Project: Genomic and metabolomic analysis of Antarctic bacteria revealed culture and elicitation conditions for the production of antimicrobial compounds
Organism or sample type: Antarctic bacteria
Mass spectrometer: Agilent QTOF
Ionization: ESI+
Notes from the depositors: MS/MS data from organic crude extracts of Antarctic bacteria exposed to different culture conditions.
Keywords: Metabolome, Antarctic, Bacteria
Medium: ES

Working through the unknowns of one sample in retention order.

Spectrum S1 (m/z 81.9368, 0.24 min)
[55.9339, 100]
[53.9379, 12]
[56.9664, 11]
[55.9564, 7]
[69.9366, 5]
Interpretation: Likely inorganic or metal-containing ion.

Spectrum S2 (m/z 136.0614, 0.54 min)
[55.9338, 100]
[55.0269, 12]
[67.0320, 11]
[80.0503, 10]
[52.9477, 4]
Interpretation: Best ion formula, uncertain: C5H6N5+. Much of the strong signal is not assigned to this ion.

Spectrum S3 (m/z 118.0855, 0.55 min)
[58.0641, 100] <C3H8N+ (loss of C2H4O2)>
[56.0499, 13] <C3H6N+ (loss of C2H6O2)>
[61.0032, 13]
[55.9333, 12]
[59.0063, 9]
[63.9425, 5]
Interpretation: Best ion formula, uncertain: C5H12NO2+.

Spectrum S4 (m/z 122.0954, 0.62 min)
[55.9351, 100]
[51.0215, 82] <C4H3+ (loss of C4H9N)>
[50.0137, 74]
[63.0235, 63] <C5H3+ (loss of C3H9N)>
[53.0365, 44]
[78.0463, 38]
[77.0404, 31]
[64.0237, 28]
[91.0382, 27]
[56.9329, 15]
[67.0412, 13]
[51.9409, 11]
[80.0483, 11]
[54.0332, 10] <C3H4N+ (loss of C5H8)>
Interpretation: Likely formula C8H11N ([M+H]+, ion C8H12N+). This scan alone may not settle the call.
Candidates for C8H11N [M+H]+, with the chance of each: 13% 2,4-Dimethylaniline, Cc1ccc(N)c(C)c1; 3% N,N-Dimethylaniline, CN(C)c1ccccc1; 3% 3,5-Xylidine, Cc1cc(C)cc(N)c1; 81% something else

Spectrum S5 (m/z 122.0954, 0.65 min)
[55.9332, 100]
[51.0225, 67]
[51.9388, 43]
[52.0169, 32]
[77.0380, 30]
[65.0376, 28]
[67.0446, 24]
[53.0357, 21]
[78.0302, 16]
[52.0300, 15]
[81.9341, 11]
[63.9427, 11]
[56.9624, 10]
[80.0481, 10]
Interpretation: Likely formula C8H11N ([M+H]+, ion C8H12N+). Much of the strong signal is not assigned to this ion.

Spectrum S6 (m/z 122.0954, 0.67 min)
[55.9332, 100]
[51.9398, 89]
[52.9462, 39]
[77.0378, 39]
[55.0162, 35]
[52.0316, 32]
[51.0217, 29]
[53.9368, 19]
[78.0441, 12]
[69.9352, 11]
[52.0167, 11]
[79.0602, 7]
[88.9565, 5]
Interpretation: Composition C8H12N+; not identified further. This scan alone may not settle the call. Much of the strong signal is not assigned to this ion.

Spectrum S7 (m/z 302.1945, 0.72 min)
[58.0656, 100] <C3H8N+>
[84.0800, 66] <C5H10N+>
[81.0692, 43] <C6H9+>
[79.0534, 42] <C6H7+>
[53.0397, 29] <C4H5+>
[55.0557, 25] <C4H7+>
[102.0875, 22]
[67.0540, 17] <C5H7+>
[55.0153, 17]
[69.0687, 15] <C5H9+>
[120.9550, 15]
[77.0387, 11] <C6H5+>
[73.0251, 11]
[57.0721, 10]
Interpretation: Likely formula C15H27NO5 ([M+H]+, ion C15H28NO5+).
Candidates for C15H27NO5 [M+H]+, with the chance of each: 11% CC1(C)CC(OC(=O)CCC(=O)O)CC(C)(C)N1CCO; 4% CC1(C)CC(O)CC(C)(C)N1CCOC(=O)CCC(=O)O; 85% something else

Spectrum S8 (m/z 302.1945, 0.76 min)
[84.0799, 100] <C5H10N+>
[58.0650, 97] <C3H8N+>
[81.0702, 43] <C6H9+>
[55.0538, 30] <C4H7+>
[67.0502, 30]
[69.0569, 29]
[79.0531, 27] <C6H7+>
[59.0690, 16]
[68.0507, 13]
[73.0303, 13]
[53.0396, 11] <C4H5+>
[82.0657, 10] <C5H8N+>
[57.0712, 10] <C4H9+>
[56.9630, 8]
Interpretation: Likely formula C15H27NO5 ([M+H]+, ion C15H28NO5+).
Candidates for C15H27NO5 [M+H]+, with the chance of each: 11% CC1(C)CC(OC(=O)CCC(=O)O)CC(C)(C)N1CCO; 4% CC1(C)CC(O)CC(C)(C)N1CCOC(=O)CCC(=O)O; 85% something else

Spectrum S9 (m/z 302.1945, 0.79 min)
[84.0798, 100] <C5H10N+>
[81.0687, 83] <C6H9+>
[58.0650, 62] <C3H8N+>
[55.0526, 51] <C4H7+>
[79.0528, 36] <C6H7+>
[67.0525, 34] <C5H7+>
[71.0702, 19]
[85.0606, 17]
[69.0549, 16]
[53.0374, 12] <C4H5+>
[154.0644, 11] <C11H8N+ (loss of C4H20O5)>
[82.0711, 10]
[73.0267, 9] <C3H5O2+>
[102.0899, 9] <C5H12NO+>
Interpretation: Likely formula C15H27NO5 ([M+H]+, ion C15H28NO5+).
Candidates for C15H27NO5 [M+H]+, with the chance of each: 11% CC1(C)CC(OC(=O)CCC(=O)O)CC(C)(C)N1CCO; 4% CC1(C)CC(O)CC(C)(C)N1CCOC(=O)CCC(=O)O; 85% something else

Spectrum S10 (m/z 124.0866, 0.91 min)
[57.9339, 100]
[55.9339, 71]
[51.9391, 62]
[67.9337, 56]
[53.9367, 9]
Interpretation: Likely inorganic or metal-containing ion.

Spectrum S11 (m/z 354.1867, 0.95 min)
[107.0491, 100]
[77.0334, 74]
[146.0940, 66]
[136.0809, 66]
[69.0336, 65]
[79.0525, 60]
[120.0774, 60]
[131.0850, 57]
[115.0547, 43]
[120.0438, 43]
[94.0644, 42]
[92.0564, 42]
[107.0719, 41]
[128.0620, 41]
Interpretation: No confident formula. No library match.

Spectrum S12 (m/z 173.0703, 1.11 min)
[54.0327, 100] <C3H4N+ (loss of C7H5NO)>
[76.0163, 61]
[74.0150, 45]
[65.0379, 40] <C5H5+ (loss of C5H4N2O)>
[51.0233, 33] <C4H3+ (loss of C6H6N2O)>
[52.0179, 21] <C3H2N+ (loss of C7H7NO)>
[130.0614, 19]
[75.0195, 6]
Interpretation: Likely formula C10H8N2O ([M+H]+, ion C10H9N2O+).

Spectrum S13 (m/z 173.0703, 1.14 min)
[65.0384, 100] <C5H5+ (loss of C5H4N2O)>
[54.0327, 100] <C3H4N+ (loss of C7H5NO)>
[51.0208, 38]
[75.0226, 29]
[76.0235, 26]
[139.0466, 15]
[72.9339, 13]
[53.0190, 8]
[77.0423, 8]
Interpretation: Likely formula C10H8N2O ([M+H]+, ion C10H9N2O+).

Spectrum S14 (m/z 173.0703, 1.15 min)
[51.0224, 100] <C4H3+ (loss of C6H6N2O)>
[54.0319, 46]
[65.0371, 46] <C5H5+ (loss of C5H4N2O)>
[89.0345, 25]
[77.0376, 24] <C6H5+ (loss of C4H4N2O)>
[70.9619, 19]
[82.9357, 11]
[77.0180, 6]
[91.0539, 5] <C7H7+ (loss of C3H2N2O)>
Interpretation: Likely formula C10H8N2O ([M+H]+, ion C10H9N2O+). This scan alone may not settle the call.

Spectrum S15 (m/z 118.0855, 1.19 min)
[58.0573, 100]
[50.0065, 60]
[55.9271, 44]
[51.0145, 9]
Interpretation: Best ion formula, uncertain: C5H12NO2+. Much of the strong signal is not assigned to this ion.
